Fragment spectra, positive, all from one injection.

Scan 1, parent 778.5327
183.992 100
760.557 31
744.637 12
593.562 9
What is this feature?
Best ion formula, uncertain: C44H77NO8P+. A better scan would help confirm this. (p = 0.73). Eluted at 1876 s.
Peaks: 183.992: C7H5O4P+•; 593.562: C42H73O+

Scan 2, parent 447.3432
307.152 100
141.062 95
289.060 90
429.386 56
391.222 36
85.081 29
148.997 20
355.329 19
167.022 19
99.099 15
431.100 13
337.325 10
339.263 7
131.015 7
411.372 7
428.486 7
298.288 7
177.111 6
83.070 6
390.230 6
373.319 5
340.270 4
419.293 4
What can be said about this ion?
Best ion formula, uncertain: C28H47O4+. A better scan would help confirm this. Much of the strong signal is not assigned to this ion. Eluted at 1878 s.

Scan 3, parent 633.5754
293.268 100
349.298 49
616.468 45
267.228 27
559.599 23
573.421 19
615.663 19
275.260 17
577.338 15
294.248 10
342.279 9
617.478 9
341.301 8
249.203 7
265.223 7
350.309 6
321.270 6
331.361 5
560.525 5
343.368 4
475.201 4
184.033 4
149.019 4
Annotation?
Best ion formula, uncertain: C41H77O4+. A better scan would help confirm this. Eluted at 1891 s.

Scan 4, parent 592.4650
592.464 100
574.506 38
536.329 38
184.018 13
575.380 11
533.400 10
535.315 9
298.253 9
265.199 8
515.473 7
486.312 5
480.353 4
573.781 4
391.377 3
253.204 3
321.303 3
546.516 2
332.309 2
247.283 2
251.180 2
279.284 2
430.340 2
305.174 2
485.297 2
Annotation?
Ion formula C32H67NO6P+; adduct and structure open. A better scan would help confirm this. Eluted at 1895 s.

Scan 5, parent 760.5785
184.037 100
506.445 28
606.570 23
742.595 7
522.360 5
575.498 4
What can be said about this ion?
Likely the lipid PC 34:1 (C42H82NO8P, [M+H]+). A better scan would help confirm this. (p = 0.85). Eluted at 1896 s.
Peaks: 184.037: C11H6NO2+; 575.498: C37H67O4+

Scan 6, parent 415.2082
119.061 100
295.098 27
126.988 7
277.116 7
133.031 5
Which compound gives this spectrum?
Best ion formula, uncertain: C24H31O6+. A better scan would help confirm this. Much of the strong signal is not assigned to this ion. Eluted at 1902 s.

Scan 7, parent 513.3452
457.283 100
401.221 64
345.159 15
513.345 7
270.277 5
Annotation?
Best ion formula, uncertain: C32H50O3P+. (p = 0.72). Eluted at 1902 s.
Ranked candidates for C32H49O3P [M+H]+: CC(C)COp1oc2c(C(C)(C)C)cc(C(C)(C)C)cc2c2cc(C(C)(C)C)cc(C(C)(C)C)c2o1 12%; CCCCOp1oc2c(C(C)(C)C)cc(C(C)(C)C)cc2c2cc(C(C)(C)C)cc(C(C)(C)C)c2o1 (in silico) 8%; CC(C)COp1oc2c(CC(C)C)cc(CC(C)C)cc2c2cc(CC(C)C)cc(CC(C)C)c2o1 4%; none of these 76%
Peaks: 345.159: C20H26O3P+; 401.221: C24H34O3P+; 457.283: C28H42O3P+; 513.345: C32H50O3P+ (precursor)

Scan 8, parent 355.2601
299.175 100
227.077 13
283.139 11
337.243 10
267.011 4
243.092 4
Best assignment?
Best ion formula, uncertain: C24H35O2+. A better scan would help confirm this. Much of the strong signal is not assigned to this ion. Eluted at 1903 s.

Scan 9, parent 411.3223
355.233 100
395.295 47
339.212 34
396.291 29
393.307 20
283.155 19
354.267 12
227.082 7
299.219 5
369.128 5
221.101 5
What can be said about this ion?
Best ion formula, uncertain: C28H43O2+. A better scan would help confirm this. Much of the strong signal is not assigned to this ion. Eluted at 1907 s.

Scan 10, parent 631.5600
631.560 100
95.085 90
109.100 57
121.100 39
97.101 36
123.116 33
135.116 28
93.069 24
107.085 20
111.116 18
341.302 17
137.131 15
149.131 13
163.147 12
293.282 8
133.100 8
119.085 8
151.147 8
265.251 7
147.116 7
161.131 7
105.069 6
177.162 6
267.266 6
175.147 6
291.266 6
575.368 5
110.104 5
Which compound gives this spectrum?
Best ion formula, uncertain: C41H75O4+. A better scan would help confirm this. (p = 0.66). Eluted at 1910 s.
Peaks: 93.069: C7H9+; 95.085: C7H11+; 97.101: C7H13+; 105.069: C8H9+; 107.085: C8H11+; 109.100: C8H13+; 111.116: C8H15+; 119.085: C9H11+; 121.100: C9H13+; 123.116: C9H15+; 133.100: C10H13+; 135.116: C10H15+; 137.131: C10H17+; 147.116: C11H15+; 149.131: C11H17+; 151.147: C11H19+; 161.131: C12H17+; 163.147: C12H19+; 175.147: C13H19+; 177.162: C13H21+; 265.251: C18H33O+; 267.266: C18H35O+; 291.266: C20H35O+; 293.282: C20H37O+; 341.302: C21H41O3+; 631.560: C41H75O4+ (precursor)

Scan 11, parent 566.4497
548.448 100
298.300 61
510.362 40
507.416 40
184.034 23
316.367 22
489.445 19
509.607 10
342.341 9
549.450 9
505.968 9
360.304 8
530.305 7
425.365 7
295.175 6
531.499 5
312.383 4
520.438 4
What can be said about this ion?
Ion formula C30H65NO6P+; adduct and structure open. A better scan would help confirm this. Eluted at 1915 s.

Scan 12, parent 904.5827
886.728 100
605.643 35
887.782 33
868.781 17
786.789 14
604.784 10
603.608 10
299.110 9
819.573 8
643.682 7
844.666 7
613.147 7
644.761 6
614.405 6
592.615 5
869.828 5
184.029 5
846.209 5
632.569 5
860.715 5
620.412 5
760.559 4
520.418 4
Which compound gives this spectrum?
Best ion formula, uncertain: C47H87NO13P+. Much of the strong signal is not assigned to this ion. Eluted at 1917 s.

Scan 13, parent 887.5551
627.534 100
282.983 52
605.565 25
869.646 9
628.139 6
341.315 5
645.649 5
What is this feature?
Best ion formula, uncertain: C47H84O13P+. A better scan would help confirm this. Eluted at 1919 s.

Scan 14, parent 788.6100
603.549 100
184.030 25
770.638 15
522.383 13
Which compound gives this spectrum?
Best ion formula, uncertain: C44H87NO8P+. Eluted at 1925 s.

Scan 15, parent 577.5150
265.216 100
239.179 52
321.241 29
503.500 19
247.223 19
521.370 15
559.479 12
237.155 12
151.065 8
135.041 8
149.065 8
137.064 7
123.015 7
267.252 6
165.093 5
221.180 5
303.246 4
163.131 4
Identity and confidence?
Ion formula C37H69O4+; adduct and structure open. A better scan would help confirm this. Eluted at 1928 s.

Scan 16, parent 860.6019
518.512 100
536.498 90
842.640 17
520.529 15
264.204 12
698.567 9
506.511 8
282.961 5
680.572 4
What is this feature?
Ion formula C46H86NO13+; adduct and structure open. A better scan would help confirm this. Eluted at 1935 s.

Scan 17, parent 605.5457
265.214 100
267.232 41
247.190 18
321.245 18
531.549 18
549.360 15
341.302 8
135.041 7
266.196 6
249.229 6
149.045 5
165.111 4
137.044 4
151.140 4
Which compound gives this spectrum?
Best ion formula, uncertain: C39H73O4+. A better scan would help confirm this. Eluted at 1941 s.

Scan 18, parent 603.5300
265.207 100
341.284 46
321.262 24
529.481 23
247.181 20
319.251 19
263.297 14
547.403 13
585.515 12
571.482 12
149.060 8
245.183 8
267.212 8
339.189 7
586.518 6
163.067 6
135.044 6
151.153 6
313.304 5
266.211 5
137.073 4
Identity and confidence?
Best ion formula, uncertain: C39H71O4+. A better scan would help confirm this. Eluted at 1944 s.

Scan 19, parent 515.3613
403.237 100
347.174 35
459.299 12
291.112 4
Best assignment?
Tentatively Irgafos 38, CCOP(Oc1c(C)cc(C(C)(C)C)cc1C(C)(C)C)Oc1c(C)cc(C(C)(C)C)cc1C(C)(C)C or a related isomer (C32H51O3P, [M+H]+). (p = 0.52). Eluted at 1948 s.
Ranked candidates for C32H51O3P [M+H]+: Irgafos 38, CCOP(Oc1c(C)cc(C(C)(C)C)cc1C(C)(C)C)Oc1c(C)cc(C(C)(C)C)cc1C(C)(C)C 21%; CCCCOP(Oc1ccc(C(C)(C)C)cc1C(C)(C)C)Oc1ccc(C(C)(C)C)cc1C(C)(C)C (in silico) 7%; tert-butyl bis(2,4-ditert-butylphenyl) phosphite, CC(C)(C)OP(Oc1ccc(C(C)(C)C)cc1C(C)(C)C)Oc1ccc(C(C)(C)C)cc1C(C)(C)C 7%; none of these 65%
Peaks: 291.112: C16H20O3P+; 347.174: C20H28O3P+; 403.237: C24H36O3P+; 459.299: C28H44O3P+

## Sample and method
Species: Homo sapiens
Mass spectrometer: LTQ Orbitrap Velos
Preparation in this study: Lipids extracted from infected cells; LC-MS on LTQ Orbitrap Velos in positive ionization mode.
Method: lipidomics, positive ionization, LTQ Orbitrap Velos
Dose: MOI 5
Treatment: icSARS-CoV delta ORF6 mutant infection
Time: 72 h post-infection
Material: cells
Strain: 2B4
Data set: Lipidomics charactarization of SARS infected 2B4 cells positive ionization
